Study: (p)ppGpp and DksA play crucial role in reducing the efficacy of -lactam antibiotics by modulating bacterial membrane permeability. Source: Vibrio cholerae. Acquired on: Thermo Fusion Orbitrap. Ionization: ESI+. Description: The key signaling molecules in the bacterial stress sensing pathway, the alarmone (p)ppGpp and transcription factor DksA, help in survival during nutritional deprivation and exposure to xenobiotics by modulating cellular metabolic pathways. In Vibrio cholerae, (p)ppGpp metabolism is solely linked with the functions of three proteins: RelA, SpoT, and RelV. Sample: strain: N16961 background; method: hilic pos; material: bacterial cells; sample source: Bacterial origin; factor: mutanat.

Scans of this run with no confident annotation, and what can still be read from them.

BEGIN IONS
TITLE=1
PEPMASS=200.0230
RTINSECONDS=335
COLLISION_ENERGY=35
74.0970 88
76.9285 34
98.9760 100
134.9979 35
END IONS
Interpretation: Likely inorganic or metal-containing ion. A better scan would help confirm this. Confidence 0.78.

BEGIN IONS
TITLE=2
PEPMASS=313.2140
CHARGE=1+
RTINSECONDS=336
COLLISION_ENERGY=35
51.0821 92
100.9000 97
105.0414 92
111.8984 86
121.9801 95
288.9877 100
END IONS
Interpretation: The ion is C16H34KO3+. Another ion of the same compound would help confirm this. Some main peaks are unassigned, so the spectrum may be mixed.

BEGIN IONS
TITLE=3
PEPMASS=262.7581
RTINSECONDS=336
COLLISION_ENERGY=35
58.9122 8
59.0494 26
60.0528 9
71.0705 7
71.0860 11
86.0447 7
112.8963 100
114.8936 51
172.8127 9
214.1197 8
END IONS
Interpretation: Not annotated. The spectrum may be mixed.

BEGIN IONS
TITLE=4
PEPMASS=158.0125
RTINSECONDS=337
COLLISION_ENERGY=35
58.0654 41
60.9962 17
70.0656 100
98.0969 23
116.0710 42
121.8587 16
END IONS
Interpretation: No annotation.

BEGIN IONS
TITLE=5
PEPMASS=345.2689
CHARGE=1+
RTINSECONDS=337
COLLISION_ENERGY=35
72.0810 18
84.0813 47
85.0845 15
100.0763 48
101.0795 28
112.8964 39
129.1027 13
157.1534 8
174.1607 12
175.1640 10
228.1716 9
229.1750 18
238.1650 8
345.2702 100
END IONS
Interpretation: No annotation.

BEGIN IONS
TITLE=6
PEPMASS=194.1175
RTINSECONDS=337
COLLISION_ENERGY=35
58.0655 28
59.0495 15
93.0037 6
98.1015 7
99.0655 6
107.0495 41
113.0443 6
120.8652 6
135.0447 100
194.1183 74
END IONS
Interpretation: C11H16NO2+; most likely C11H16NO2 as [M]+. No structure assigned. Confidence 0.85.
Peak formulas, by exact mass: 58.0655 C3H8N+; 59.0495 C3H7O+; 107.0495 C7H7O+ (loss of C4H9NO); 135.0447 C8H7O2+ (loss of C3H9N); 194.1183 precursor
Ranked candidates for C11H16NO2 [M]+: (4-carboxyphenyl)methyl-trimethylazanium, C[N+](C)(C)Cc1ccc(C(=O)O)cc1 55%; (3-carboxyphenyl)methyl-trimethylazanium, C[N+](C)(C)Cc1cccc(C(=O)O)c1 6%; not listed 39%

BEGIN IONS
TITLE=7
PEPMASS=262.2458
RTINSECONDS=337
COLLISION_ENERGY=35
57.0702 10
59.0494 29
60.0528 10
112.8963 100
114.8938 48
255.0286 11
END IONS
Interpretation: The ion is C15H33O3+. The selected precursor is its M+1 isotope peak.

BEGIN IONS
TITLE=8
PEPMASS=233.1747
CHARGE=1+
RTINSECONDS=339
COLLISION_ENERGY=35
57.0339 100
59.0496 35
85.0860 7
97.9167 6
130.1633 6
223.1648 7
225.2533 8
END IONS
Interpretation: Best ion formula, uncertain: C12H25O4+. Confidence 0.87.
Peak formulas, by exact mass: 57.0339 C3H5O+; 59.0496 C3H7O+
Ranked candidates: Tetrapropylene glycol, CC(O)COC(C)COC(C)COC(C)CO as [M+H-H2O]+ 5%; CC=COC(C)COCC(C)OCC(C)O as [M+H]+ (in silico) 5%; 3-[3-(3-prop-2-enoxypropoxy)propoxy]propan-1-ol, C=CCOCCCOCCCOCCCO as [M+H]+ 4%; not listed 86%

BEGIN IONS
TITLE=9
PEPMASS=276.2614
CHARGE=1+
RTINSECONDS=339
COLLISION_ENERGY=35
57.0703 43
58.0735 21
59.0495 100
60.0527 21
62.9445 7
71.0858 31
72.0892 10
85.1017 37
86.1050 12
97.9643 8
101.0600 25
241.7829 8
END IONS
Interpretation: C16H35O3+; most likely C16H34O3 as [M+H]+. No structure assigned. The selected precursor is its M+1 isotope peak. Confidence 0.92.

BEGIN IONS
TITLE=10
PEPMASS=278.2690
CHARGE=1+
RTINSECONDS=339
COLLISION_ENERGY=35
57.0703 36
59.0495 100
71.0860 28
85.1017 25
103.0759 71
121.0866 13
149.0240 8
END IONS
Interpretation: Tentatively 1-[2-(2-methoxyethoxy)ethoxy]decane, CCCCCCCCCCOCCOCCOC or a related isomer (C15H32O3, [M+NH4]+). Class: Organooxygen compounds. Confidence 0.52.
Peak formulas, by exact mass: 57.0703 C4H9+; 59.0495 C3H7O+; 71.0860 C5H11+; 85.1017 C6H13+; 103.0759 C5H11O2+; 121.0866 C5H13O3+
Ranked candidates for C15H32O3 [M+NH4]+: 1-[2-(2-methoxyethoxy)ethoxy]decane, CCCCCCCCCCOCCOCCOC 52%; 2-(1-decoxypropan-2-yloxy)ethanol, CCCCCCCCCCOCC(C)OCCO 4%; not listed 44%

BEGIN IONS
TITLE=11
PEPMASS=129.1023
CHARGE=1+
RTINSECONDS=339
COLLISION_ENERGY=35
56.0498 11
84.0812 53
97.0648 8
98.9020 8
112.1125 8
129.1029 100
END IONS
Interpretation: C6H13N2O+; most likely C6H12N2O as [M+H]+. No structure assigned. Class: Carboxylic acids and derivatives. Confidence 0.85.
Peak formulas, by exact mass: 56.0498 C3H6N+ (loss of C3H7NO); 84.0812 C5H10N+ (loss of CH3NO); 129.1029 precursor
Ranked candidates for C6H12N2O [M+H]+: NC1CCCCNC1=O 38%; not listed 62%

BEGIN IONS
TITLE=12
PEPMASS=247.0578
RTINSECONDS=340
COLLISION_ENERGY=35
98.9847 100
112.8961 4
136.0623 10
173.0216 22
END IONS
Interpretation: [M+H]+ of C6H15O8P, probably glycero-3-phospho-(1'-glycerol), O=P(O)(OCC(O)CO)OCC(O)CO. Confidence 0.71.
Peak formulas, by exact mass: 98.9847 H4O4P+; 173.0216 C3H10O6P+ (loss of C3H6O2)
Ranked candidates for C6H15O8P [M+H]+: glycero-3-phospho-(1'-glycerol), O=P(O)(OCC(O)CO)OCC(O)CO 71%; O=P(O)(OCC(O)CO)OC(CO)CO 4%; not listed 25%

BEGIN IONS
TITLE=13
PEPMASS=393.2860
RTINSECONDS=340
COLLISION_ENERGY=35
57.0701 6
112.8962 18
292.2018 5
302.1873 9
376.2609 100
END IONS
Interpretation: [M+NH4]+ of C21H33N3O3; best candidate, uncertain: CC(C)(C)C(=O)Nc1cc(NC(=O)C(C)(C)C)cc(NC(=O)C(C)(C)C)c1. Class: Benzene and substituted derivatives. A better scan would help confirm this. Confidence 0.61.
Peak formulas, by exact mass: 57.0701 C4H9+; 376.2609 C21H34N3O3+ (loss of NH3)
Ranked candidates for C21H33N3O3 [M+NH4]+: CC(C)(C)C(=O)Nc1cc(NC(=O)C(C)(C)C)cc(NC(=O)C(C)(C)C)c1 61%; N-[3,5-bis(2-methylbutanoylamino)phenyl]-2-methylbutanamide, CCC(C)C(=O)Nc1cc(NC(=O)C(C)CC)cc(NC(=O)C(C)CC)c1 4%; not listed 35%

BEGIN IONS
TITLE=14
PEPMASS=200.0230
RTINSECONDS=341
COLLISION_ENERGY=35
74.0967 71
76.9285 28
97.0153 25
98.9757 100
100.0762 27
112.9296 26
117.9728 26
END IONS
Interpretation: Likely inorganic or metal-containing ion. A better scan would help confirm this. Confidence 0.78.

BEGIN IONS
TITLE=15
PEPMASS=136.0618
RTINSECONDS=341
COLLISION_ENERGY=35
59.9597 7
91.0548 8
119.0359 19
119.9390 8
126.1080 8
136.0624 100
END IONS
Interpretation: The ion is C5H6N5+.
